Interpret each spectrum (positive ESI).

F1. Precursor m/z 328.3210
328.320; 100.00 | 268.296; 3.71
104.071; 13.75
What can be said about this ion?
Composition C20H42NO2+; not identified further. This scan alone may not settle the call. Retention time: 8.4 min.
Possible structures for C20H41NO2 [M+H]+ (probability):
  2-aminoicosanoic acid, CCCCCCCCCCCCCCCCCCC(N)C(=O)O: 0.19
  carboxymethyl-hexadecyl-dimethylazanium, CCCCCCCCCCCCCCCC[N+](C)(C)CC(=O)[O-]: 0.03
  other: 0.78

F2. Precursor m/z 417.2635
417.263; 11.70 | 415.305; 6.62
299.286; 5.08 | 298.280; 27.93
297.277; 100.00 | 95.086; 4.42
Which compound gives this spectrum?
Composition C25H37O5+; not identified further. This scan alone may not settle the call. Retention time: 8.4 min.

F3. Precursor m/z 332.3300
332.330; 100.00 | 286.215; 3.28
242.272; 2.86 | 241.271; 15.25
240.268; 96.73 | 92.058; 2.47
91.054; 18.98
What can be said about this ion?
[M]+ of C23H42N; a weak lead is dodecyl-[(4-ethylphenyl)methyl]-dimethylazanium, CCCCCCCCCCCC[N+](C)(C)Cc1ccc(CC)cc1 or something close to it. This scan alone may not settle the call. Retention time: 8.3 min.
Possible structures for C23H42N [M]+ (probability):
  dodecyl-[(4-ethylphenyl)methyl]-dimethylazanium, CCCCCCCCCCCC[N+](C)(C)Cc1ccc(CC)cc1: 0.54
  other: 0.46

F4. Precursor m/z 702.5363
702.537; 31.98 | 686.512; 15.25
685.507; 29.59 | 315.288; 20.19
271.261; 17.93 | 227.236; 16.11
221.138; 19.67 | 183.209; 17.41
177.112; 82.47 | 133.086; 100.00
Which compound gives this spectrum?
Mass differences fit NH3 to 685.507. Fragment formulas: 685.507 C35H73O12+, 315.288 C19H39O3+. C35H76NO12+; most likely C35H72O12 as [M+NH4]+. No structure assigned. Likely class: Organooxygen compounds. Retention time: 9.3 min.
Possible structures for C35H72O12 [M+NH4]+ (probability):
  CCCCCCCCCCCCCOCCOCCOCCOCCOCCOCCOCCOCCOCCOCCOCCO: 0.32
  CC(C)CCCCCCCCCCOCCOCCOCCOCCOCCOCCOCCOCCOCCOCCOCCO: 0.04
  other: 0.64

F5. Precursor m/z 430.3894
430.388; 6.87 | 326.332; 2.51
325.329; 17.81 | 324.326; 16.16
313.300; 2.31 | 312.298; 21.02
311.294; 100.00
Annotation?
Fragment formulas: 324.326 C21H42NO+, 311.294 C20H39O2+. [M]+ of C25H52NO4; a weak lead is bis(2-hydroxyethyl)-methyl-(2-octadecanoyloxyethyl)azanium, CCCCCCCCCCCCCCCCCC(=O)OCC[N+](C)(CCO)CCO or something close to it. Retention time: 8.8 min.
Possible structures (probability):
  bis(2-hydroxyethyl)-methyl-(2-octadecanoyloxyethyl)azanium, CCCCCCCCCCCCCCCCCC(=O)OCC[N+](C)(CCO)CCO as [M]+: 0.60
  2-(2-prop-2-enoxyethoxy)ethyl octadecanoate, C=CCOCCOCCOC(=O)CCCCCCCCCCCCCCCCC as [M+NH4]+: 0.04
  2-[2-[2-(methylamino)ethoxy]ethoxy]ethyl octadecanoate, CCCCCCCCCCCCCCCCCC(=O)OCCOCCOCCNC as [M+H]+: 0.03
  other: 0.33

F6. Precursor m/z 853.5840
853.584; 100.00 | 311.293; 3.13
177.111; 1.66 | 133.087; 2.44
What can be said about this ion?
C42H86NaO15+; most likely C42H86O15 as [M+Na]+. No structure assigned. Another ion of the same compound would help confirm this. Retention time: 9.6 min.

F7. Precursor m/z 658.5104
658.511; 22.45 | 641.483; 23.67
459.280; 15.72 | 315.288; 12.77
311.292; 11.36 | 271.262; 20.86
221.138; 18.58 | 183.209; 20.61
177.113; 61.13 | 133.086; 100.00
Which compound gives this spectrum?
Mass differences fit NH3 to 641.483. Peaks explained: 641.483 C33H69O11+, 271.262 C17H35O2+. [M+NH4]+ of C33H68O11; a weak lead is C13-Alcohol-10-ethoxylate, CCCCCCCCCCCCCOCCOCCOCCOCCOCCOCCOCCOCCOCCOCCO or something close to it. Likely class: Organooxygen compounds. Retention time: 9.3 min.
Possible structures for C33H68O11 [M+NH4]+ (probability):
  C13-Alcohol-10-ethoxylate, CCCCCCCCCCCCCOCCOCCOCCOCCOCCOCCOCCOCCOCCOCCO: 0.41
  CC(C)CCCCCCCCCCOCCOCCOCCOCCOCCOCCOCCOCCOCCOCCO: 0.04
  other: 0.55

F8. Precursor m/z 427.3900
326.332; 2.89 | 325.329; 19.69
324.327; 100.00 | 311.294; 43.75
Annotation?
Main product ions: 324.327 C21H42NO+, 311.294 C20H39O2+. Best ion formula, uncertain: C25H51N2O3+. Retention time: 8.8 min.
Possible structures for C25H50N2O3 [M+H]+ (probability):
  carboxymethyl-dimethyl-[3-(octadecanoylamino)propyl]azanium, CCCCCCCCCCCCCCCCCC(=O)NCCC[N+](C)(C)CC(=O)[O-]: 0.28
  other: 0.72

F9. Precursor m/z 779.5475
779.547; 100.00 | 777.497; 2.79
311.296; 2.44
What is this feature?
Best ion formula, uncertain: C39H80NaO13+. Another ion of the same compound would help confirm this. Retention time: 9.6 min.

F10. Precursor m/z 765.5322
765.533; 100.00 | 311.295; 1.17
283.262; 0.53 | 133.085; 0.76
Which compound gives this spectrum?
C38H78NaO13+; most likely C38H78O13 as [M+Na]+. No structure assigned. Another ion of the same compound would help confirm this. Retention time: 9.7 min.

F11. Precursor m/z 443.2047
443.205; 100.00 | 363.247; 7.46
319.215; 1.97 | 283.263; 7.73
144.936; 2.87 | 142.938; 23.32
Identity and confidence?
Mass differences fit SO3 to 363.247. Formula candidates: C19H40O5PS2+ 0.44. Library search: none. Retention time: 8.5 min.

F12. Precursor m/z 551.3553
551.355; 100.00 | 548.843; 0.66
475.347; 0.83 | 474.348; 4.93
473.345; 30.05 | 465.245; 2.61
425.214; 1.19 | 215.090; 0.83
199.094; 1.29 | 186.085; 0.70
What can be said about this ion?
Best ion formula, uncertain: C29H52NaO8+. Retention time: 8.7 min.

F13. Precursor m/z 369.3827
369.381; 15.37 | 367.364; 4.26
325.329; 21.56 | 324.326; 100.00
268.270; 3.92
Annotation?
Mass differences fit C2H7N to 324.326. C23H49N2O+; most likely C23H48N2O as [M+H]+. No structure assigned. Retention time: 8.6 min.
Possible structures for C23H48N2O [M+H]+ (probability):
  Stearamidopropyl dimethylamine, CCCCCCCCCCCCCCCCCC(=O)NCCCN(C)C: 0.41
  N-[3-(dimethylamino)propyl]-16-methylheptadecanamide, CC(C)CCCCCCCCCCCCCCC(=O)NCCCN(C)C: 0.23
  N-[1-(dimethylamino)propan-2-yl]octadecanamide, CCCCCCCCCCCCCCCCCC(=O)NC(C)CN(C)C: 0.04
  other: 0.32

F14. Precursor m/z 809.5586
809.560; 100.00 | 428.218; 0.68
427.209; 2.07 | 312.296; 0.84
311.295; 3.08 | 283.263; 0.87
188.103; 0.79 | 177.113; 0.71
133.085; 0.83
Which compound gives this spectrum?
Fragment formulas: 311.295 C20H39O2+, 283.263 C18H35O2+. Best ion formula, uncertain: C42H81O14+. Retention time: 9.7 min.
Possible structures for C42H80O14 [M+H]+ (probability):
  CCCCCCCCCCCCCCCCCC(=O)OCCOCCOCCOCCOCCOCCOCCOCCOCCOC(=O)CCCCC(=O)O: 0.43
  other: 0.57

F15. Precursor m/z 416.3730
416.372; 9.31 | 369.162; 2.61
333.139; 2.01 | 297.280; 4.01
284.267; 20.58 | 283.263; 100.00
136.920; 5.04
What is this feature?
Fragments: 297.280 C19H37O2+, 283.263 C18H35O2+. Best ion formula, uncertain: C24H50NO4+. Retention time: 8.6 min.

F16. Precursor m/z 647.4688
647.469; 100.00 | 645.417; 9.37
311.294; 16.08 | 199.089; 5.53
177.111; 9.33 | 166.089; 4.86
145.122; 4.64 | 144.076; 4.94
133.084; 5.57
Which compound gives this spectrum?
Best ion formula, uncertain: C33H68NaO10+. This scan alone may not settle the call. Retention time: 9.7 min.

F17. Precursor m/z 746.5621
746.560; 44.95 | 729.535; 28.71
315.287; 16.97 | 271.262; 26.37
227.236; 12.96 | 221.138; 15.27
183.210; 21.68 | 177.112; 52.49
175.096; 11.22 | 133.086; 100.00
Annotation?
Mass differences fit NH3 to 729.535. Fragment formulas: 729.535 C37H77O13+, 315.287 C19H39O3+, 271.262 C17H35O2+, 183.210 C13H27+. Best ion formula, uncertain: C37H80NO13+. Retention time: 9.3 min.
Possible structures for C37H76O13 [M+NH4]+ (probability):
  CCCCCCCCCCCCCOCCOCCOCCOCCOCCOCCOCCOCCOCCOCCOCCOCCO: 0.28
  CC(C)CCCCCCCCCCOCCOCCOCCOCCOCCOCCOCCOCCOCCOCCOCCOCCO: 0.04
  CCCCCCC(CCCCC)COCCOCCOCCOCCOCCOCCOCCOCCOCCOCCOCCOCCO: 0.03
  other: 0.65

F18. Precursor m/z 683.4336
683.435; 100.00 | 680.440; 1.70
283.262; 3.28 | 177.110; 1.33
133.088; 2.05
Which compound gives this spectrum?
Best ion formula, uncertain: C35H64NaO11+. Another ion of the same compound would help confirm this. Retention time: 8.6 min.

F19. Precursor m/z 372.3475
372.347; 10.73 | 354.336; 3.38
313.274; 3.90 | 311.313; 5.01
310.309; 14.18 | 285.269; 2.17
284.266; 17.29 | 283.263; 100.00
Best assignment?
Peaks explained: 310.309 C20H40NO+, 283.263 C18H35O2+. C22H46NO3+; most likely C22H45NO3 as [M+H]+. No structure assigned. Retention time: 8.3 min.
Possible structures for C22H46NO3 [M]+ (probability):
  2-hexadecanoyloxyethyl-(2-hydroxyethyl)-dimethylazanium, CCCCCCCCCCCCCCCC(=O)OCC[N+](C)(C)CCO: 0.11
  other: 0.89

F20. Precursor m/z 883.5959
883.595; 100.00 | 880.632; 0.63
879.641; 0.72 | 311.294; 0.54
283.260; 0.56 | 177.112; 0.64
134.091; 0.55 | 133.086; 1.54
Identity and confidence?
Best ion formula, uncertain: C43H88NaO16+. Another ion of the same compound would help confirm this. Retention time: 9.2 min.

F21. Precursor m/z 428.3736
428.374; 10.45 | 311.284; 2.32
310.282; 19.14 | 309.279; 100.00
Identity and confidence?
[M]+ of C25H50NO4; a weak lead is CCCCCCCCC=CCCCCCCCC(=O)OCC[N+](C)(CCO)CCO or something close to it. Retention time: 8.3 min.
Possible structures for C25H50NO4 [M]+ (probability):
  CCCCCCCCC=CCCCCCCCC(=O)OCC[N+](C)(CCO)CCO: 0.59
  other: 0.41

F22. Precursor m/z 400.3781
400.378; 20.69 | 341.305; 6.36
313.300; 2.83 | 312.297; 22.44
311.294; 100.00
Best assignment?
Main product ions: 341.305 C21H41O3+, 311.294 C20H39O2+. [M]+ of C24H50NO3; a weak lead is 2-hydroxyethyl-dimethyl-(2-octadecanoyloxyethyl)azanium, CCCCCCCCCCCCCCCCCC(=O)OCC[N+](C)(C)CCO or something close to it. Retention time: 9.0 min.
Possible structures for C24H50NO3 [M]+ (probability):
  2-hydroxyethyl-dimethyl-(2-octadecanoyloxyethyl)azanium, CCCCCCCCCCCCCCCCCC(=O)OCC[N+](C)(C)CCO: 0.59
  other: 0.41

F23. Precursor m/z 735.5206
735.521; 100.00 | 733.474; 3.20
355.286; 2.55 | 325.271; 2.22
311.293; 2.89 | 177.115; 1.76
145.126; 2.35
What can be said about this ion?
C37H76NaO12+; most likely C37H76O12 as [M+Na]+. No structure assigned. Another ion of the same compound would help confirm this. Retention time: 9.6 min.

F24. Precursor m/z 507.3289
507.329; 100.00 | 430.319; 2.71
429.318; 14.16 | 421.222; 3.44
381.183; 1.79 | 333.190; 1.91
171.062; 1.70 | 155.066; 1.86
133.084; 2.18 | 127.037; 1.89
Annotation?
Best ion formula, uncertain: C29H47O7+. This scan alone may not settle the call. Retention time: 8.7 min.

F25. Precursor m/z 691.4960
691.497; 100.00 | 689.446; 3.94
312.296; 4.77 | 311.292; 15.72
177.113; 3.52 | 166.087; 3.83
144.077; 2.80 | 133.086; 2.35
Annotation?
C35H72NaO11+; most likely C35H72O11 as [M+Na]+. No structure assigned. This scan alone may not settle the call. Retention time: 9.6 min.
Possible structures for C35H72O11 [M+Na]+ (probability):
  CCCCCCCCCCCCCCCOCCOCCOCCOCCOCCOCCOCCOCCOCCOCCO: 0.32
  CCCCCCCCCCCCCOCCOCCOCCOCCOCCOCCOCCOCCOCCOCCOCC: 0.06
  CCCCCCCCCCCCOCC(C)OCC(C)OCC(C)OCCOCCOCCOCCOCCOCCOCCO: 0.03
  other: 0.59

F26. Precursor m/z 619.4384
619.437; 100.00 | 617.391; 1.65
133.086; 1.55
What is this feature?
Best ion formula, uncertain: C31H64NaO10+. Another ion of the same compound would help confirm this. Retention time: 9.1 min.

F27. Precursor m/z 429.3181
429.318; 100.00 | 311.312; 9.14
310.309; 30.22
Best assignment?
Composition C22H46NaO6+; not identified further. Another ion of the same compound would help confirm this. Retention time: 8.6 min.

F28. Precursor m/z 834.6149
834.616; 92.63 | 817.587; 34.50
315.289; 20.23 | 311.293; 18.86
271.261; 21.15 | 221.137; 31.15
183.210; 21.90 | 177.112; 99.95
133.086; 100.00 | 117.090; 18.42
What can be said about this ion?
Mass differences fit NH3 to 817.587. Best ion formula, uncertain: C41H88NO15+. Retention time: 9.2 min.
Possible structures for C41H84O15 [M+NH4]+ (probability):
  CCCCCCCCCCCCCOCCOCCOCCOCCOCCOCCOCCOCCOCCOCCOCCOCCOCCOCCO: 0.33
  CC(C)CCCCCCCCCCOCCOCCOCCOCCOCCOCCOCCOCCOCCOCCOCCOCCOCCOCCO: 0.08
  other: 0.59

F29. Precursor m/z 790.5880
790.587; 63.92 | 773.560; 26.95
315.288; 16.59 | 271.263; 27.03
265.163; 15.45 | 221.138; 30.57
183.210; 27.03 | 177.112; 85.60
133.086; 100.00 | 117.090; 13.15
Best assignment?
Mass differences fit NH3 to 773.560. Fragment formulas: 271.263 C17H35O2+, 221.138 C10H21O5+, 183.210 C13H27+. Best ion formula, uncertain: C39H84NO14+. Retention time: 9.2 min.
Possible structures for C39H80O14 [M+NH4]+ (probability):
  CCCCCCCCCCCCCOCCOCCOCCOCCOCCOCCOCCOCCOCCOCCOCCOCCOCCO: 0.22
  CC(C)CCCCCCCCCCOCCOCCOCCOCCOCCOCCOCCOCCOCCOCCOCCOCCOCCO: 0.04
  other: 0.74

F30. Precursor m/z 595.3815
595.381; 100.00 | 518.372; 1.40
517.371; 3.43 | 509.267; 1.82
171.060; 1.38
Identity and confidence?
Best ion formula, uncertain: C33H55O9+. This scan alone may not settle the call. Retention time: 8.7 min.

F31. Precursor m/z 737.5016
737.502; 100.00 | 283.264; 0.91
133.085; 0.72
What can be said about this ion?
[M+Na]+ of C36H74O13; a weak lead is CCCCCCCCCCCCOCCOCCOCCOCCOCCOCCOCCOCCOCCOCCOCCOCCO or something close to it. Another ion of the same compound would help confirm this. Retention time: 8.8 min.

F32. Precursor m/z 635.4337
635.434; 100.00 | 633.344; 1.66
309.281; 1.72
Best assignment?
Best ion formula, uncertain: C33H63O11+. Another ion of the same compound would help confirm this. Retention time: 8.5 min.

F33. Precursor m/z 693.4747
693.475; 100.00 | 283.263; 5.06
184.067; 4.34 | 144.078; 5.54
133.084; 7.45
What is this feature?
Best ion formula, uncertain: C34H70NaO12+. Another ion of the same compound would help confirm this. Retention time: 8.9 min.

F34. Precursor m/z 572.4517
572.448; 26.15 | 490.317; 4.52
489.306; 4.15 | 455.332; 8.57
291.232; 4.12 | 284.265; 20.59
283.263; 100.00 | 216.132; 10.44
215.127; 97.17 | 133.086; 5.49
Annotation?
Fragments: 455.332 C26H47O6+, 291.232 C19H31O2+, 283.263 C18H35O2+, 215.127 C11H19O4+. Best ion formula, uncertain: C32H62NO7+. Retention time: 8.7 min.
Possible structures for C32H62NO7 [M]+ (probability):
  CCCCCCCCCCCCCCCC(=O)OCC[N+](C)(CCO)CCOC(=O)CCCCCCCC(=O)O (in silico): 0.14
  other: 0.86

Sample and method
Study organism: Homo sapiens
MS platform: maXis
Material: child mattress dust
Health: no asthma
Dataset: Mattress Dust
